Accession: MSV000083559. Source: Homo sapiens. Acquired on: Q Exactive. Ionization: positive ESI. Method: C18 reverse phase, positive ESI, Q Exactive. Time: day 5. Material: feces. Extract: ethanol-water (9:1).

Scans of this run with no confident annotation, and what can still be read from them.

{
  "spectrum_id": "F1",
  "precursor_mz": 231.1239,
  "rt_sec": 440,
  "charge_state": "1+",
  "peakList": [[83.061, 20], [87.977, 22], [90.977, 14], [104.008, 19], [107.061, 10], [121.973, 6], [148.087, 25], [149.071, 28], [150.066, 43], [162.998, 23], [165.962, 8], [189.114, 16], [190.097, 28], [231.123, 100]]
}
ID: Ion formula probably C12H15N4O+. This spectrum alone may not be enough to confirm it.
Assigned peaks: 83.061: C4H7N2+ | 107.061: C6H7N2+ | 148.087: C8H10N3+ (loss of C4H5NO) | 149.071: C8H9N2O+ (loss of C4H6N2) | 150.066: C7H8N3O+ (loss of C5H7N) | 189.114: C10H13N4+ (loss of C2H2O) | 190.097: C10H12N3O+ (loss of C2H3N) | 231.123: C12H15N4O+ (precursor)

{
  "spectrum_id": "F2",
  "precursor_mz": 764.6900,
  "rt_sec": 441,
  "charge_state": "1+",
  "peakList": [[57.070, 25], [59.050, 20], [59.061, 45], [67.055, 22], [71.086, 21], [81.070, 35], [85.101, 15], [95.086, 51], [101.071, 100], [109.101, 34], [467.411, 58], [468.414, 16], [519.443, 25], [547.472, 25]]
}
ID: By mass alone: 109.101 C8H13+, 101.071 C4H9N2O+, 95.086 C7H11+, 85.101 C6H13+, 81.070 C6H9+, 71.086 C5H11+, 67.055 C5H7+, 59.061 C2H7N2+, 59.050 C3H7O+, 57.070 C4H9+. Formula: undetermined. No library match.

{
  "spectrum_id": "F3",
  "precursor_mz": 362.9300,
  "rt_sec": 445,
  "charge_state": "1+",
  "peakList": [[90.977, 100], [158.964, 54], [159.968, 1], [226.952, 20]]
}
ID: Likely salt cluster ion: C2H9O10SNa6+.

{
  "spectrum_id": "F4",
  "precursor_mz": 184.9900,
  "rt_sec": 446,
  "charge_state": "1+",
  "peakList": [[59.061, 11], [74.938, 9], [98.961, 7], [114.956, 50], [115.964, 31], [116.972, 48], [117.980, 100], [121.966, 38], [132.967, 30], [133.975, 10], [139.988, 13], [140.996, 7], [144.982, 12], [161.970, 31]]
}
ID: Likely inorganic or metal-containing ion.

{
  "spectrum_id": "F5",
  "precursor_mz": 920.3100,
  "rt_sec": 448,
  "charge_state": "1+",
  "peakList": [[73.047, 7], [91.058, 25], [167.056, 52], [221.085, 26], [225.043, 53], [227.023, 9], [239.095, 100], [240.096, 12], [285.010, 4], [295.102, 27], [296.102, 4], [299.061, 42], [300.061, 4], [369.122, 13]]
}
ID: Likely siloxane background ion.

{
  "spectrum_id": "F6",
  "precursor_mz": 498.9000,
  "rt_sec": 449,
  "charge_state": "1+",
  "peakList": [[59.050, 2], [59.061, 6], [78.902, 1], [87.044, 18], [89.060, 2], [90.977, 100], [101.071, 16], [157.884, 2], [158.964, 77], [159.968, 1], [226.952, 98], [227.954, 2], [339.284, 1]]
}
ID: Likely salt cluster ion: C7H3O10F6Na6+.

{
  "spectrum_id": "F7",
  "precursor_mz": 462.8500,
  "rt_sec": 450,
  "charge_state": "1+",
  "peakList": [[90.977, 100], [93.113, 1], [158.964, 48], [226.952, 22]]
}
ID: Likely salt cluster ion: C4H8O10Cl2Na6K+.

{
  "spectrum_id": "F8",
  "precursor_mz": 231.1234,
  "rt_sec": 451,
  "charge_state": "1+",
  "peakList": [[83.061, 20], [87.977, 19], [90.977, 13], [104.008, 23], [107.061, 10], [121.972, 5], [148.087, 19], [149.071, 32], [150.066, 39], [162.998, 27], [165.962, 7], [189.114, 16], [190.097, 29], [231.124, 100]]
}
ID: Ion formula probably C12H15N4O+.
Assigned peaks: 83.061: C4H7N2+ | 107.061: C6H7N2+ | 148.087: C8H10N3+ (loss of C4H5NO) | 149.071: C8H9N2O+ (loss of C4H6N2) | 150.066: C7H8N3O+ (loss of C5H7N) | 189.114: C10H13N4+ (loss of C2H2O) | 190.097: C10H12N3O+ (loss of C2H3N) | 231.124: C12H15N4O+ (precursor)

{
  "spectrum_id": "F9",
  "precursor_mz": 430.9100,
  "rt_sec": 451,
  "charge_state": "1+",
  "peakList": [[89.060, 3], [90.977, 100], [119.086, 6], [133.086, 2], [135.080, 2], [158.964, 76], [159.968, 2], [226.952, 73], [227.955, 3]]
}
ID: Likely inorganic or metal-containing ion.

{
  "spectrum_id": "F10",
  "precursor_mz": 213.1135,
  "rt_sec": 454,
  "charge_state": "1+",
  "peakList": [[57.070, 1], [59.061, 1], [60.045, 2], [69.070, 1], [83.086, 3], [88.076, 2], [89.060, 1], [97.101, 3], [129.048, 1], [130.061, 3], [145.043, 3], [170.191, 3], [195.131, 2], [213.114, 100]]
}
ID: Ion formula probably C12H13N4+. Another ion of the same compound would help confirm this.

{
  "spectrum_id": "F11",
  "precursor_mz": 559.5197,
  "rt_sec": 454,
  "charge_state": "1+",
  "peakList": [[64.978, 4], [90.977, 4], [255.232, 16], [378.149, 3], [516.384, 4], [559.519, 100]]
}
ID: Ion formula probably C36H67N2O2+.
Assigned peaks: 255.232: C16H31O2+ | 559.519: C36H67N2O2+ (precursor)

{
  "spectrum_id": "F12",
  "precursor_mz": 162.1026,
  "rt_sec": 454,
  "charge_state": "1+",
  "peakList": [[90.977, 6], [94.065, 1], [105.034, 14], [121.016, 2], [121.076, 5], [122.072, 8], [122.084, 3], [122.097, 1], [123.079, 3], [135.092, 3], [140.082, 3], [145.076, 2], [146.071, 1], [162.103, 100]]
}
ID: Composition C9H12N3+; not identified further.
Assigned peaks: 94.065: C6H8N+ (loss of C3H4N2) | 121.076: C7H9N2+ (loss of C2H3N) | 122.072: C6H8N3+ (loss of C3H4) | 122.084: C7H10N2+• | 122.097: C8H12N+ (loss of CN2) | 123.079: C6H9N3+• | 135.092: C8H11N2+ (loss of HCN) | 145.076: C9H9N2+ (loss of NH3) | 146.071: C8H8N3+ (loss of CH4) | 162.103: C9H12N3+ (precursor)

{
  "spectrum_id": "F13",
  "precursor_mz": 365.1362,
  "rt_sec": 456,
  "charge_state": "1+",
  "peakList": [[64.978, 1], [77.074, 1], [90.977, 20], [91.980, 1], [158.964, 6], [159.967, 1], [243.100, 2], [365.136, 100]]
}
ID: Ion formula probably C20H22NaO5+. Another ion of the same compound would help confirm this.

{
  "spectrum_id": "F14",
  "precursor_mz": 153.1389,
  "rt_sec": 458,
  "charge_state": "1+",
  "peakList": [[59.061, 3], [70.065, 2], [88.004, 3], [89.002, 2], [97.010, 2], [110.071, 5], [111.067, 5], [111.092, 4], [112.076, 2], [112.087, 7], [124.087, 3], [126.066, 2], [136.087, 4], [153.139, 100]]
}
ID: Ion formula probably C9H17N2+. A better scan would help confirm this.

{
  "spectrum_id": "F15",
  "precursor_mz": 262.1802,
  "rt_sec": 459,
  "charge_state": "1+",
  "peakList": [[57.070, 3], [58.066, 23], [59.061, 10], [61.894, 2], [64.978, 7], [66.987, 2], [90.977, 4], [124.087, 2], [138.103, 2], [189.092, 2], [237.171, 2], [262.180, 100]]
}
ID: Ion C16H24NO2+, likely [M+H]+ of C16H23NO2; structure open. A better scan would help confirm this.
Assigned peaks: 57.070: C4H9+ | 58.066: C3H8N+ | 189.092: C12H13O2+ (loss of C4H11N) | 262.180: C16H24NO2+ (precursor)
